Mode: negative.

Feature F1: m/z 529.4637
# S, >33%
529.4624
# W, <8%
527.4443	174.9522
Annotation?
The ion is C35H61O3-. A better scan would help confirm this. Eluted at 649 s.

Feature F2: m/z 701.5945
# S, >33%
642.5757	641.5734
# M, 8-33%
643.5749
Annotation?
Best ion formula, uncertain: C41H81O8-. This ion alone may not settle the call. Estimated probability 0.56. Eluted at 648 s.

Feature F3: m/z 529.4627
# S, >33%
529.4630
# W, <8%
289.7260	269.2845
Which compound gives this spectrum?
The ion is C35H61O3-. A better scan would help confirm this. Eluted at 654 s.

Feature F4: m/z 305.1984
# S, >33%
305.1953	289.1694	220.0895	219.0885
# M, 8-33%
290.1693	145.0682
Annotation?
Best ion formula, uncertain: C15H29O6-. A better scan would help confirm this. Much of the strong signal is not assigned to this ion. Eluted at 657 s.

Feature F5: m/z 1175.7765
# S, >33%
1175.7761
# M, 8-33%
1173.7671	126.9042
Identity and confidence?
Best ion formula, uncertain: C66H112O15P-. A better scan would help confirm this. Eluted at 642 s.

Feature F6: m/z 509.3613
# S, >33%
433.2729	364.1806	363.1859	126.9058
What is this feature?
The ion is C27H54ClO6-. This ion alone may not settle the call. Much of the strong signal is not assigned to this ion. Eluted at 648 s.

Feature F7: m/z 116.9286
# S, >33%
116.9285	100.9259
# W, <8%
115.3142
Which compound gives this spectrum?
Likely inorganic or metal-containing ion. A better scan would help confirm this. Estimated probability 0.77. Eluted at 648 s.

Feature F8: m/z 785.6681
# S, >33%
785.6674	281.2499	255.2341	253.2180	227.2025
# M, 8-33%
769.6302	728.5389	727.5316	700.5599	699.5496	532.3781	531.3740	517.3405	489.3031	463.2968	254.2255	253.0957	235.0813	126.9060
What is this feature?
Best ion formula, uncertain: C50H89O6-. A better scan would help confirm this. Estimated probability 0.72. Eluted at 643 s.

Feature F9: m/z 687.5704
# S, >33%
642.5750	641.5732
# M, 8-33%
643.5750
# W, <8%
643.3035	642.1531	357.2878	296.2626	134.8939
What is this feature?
Likely inorganic or metal-containing ion. Estimated probability 0.80. Eluted at 659 s.

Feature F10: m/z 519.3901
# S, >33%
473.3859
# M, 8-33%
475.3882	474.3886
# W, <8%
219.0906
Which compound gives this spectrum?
Best ion formula, uncertain: C28H55O8-. A better scan would help confirm this. Estimated probability 0.80. Eluted at 654 s.

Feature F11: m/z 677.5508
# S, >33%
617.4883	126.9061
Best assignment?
Likely inorganic or metal-containing ion. A better scan would help confirm this. Estimated probability 0.78. Eluted at 648 s.

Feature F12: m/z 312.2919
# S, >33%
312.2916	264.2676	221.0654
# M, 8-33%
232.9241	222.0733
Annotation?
The ion is C19H38NO2-. A better scan would help confirm this. Eluted at 650 s.

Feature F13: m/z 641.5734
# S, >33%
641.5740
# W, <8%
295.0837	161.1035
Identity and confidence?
Best ion formula, uncertain: C39H77O6-. A better scan would help confirm this. Eluted at 646 s.

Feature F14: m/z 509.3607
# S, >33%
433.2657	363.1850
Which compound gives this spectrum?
The ion is C27H54ClO6-. This ion alone may not settle the call. Eluted at 646 s.

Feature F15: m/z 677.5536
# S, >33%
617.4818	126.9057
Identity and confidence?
Likely inorganic or metal-containing ion. A better scan would help confirm this. Estimated probability 0.78. Eluted at 650 s.

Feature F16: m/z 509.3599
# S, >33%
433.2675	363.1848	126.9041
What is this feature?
Best ion formula, uncertain: C27H54ClO6-. This ion alone may not settle the call. Much of the strong signal is not assigned to this ion. Eluted at 643 s.

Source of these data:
Acquired on: Bruker timsTOF
Run details: run type: blank
Study: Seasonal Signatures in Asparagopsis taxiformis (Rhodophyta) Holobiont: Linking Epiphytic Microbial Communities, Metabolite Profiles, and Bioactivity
